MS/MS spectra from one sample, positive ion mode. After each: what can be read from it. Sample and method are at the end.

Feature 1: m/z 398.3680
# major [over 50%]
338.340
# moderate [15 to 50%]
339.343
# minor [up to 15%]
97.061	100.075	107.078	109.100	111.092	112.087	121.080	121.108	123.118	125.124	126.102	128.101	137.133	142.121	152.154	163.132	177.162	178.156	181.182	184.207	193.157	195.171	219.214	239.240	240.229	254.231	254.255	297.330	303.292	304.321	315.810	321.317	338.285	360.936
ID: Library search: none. No confident formula. Small ions: 137.133 C10H17+, 123.118 C9H15+, 111.092 C6H11N2+. tR 498 s.

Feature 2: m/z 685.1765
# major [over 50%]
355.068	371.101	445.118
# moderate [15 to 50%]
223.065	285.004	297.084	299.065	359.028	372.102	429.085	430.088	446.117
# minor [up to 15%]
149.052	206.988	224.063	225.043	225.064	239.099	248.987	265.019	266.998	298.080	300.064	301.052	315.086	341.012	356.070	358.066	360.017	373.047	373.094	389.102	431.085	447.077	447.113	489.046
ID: Reads as siloxane background ion. Estimated probability 0.95. tR 508 s.

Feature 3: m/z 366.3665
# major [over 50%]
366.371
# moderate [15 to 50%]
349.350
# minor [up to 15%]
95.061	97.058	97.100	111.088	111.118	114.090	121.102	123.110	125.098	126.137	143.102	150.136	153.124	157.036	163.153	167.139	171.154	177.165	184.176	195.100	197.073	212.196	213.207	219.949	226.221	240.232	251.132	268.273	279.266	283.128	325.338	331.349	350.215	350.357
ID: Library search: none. No confident formula. Small ions: 121.102 C9H13+, 111.118 C8H15+, 95.061 C5H7N2+. tR 528 s.

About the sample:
MS platform: maXis
Preparation in this study: Mouse samples and SA113 culture extracts (EtOAc/CHCl3 or MeOH) analysed by LC-MS on a maXis qTOF instrument.
This injection: run type: standard; material: standard mix of six compounds
Title: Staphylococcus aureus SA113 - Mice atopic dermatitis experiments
Tags: atopic dermatitis, Staphylococcus aureus
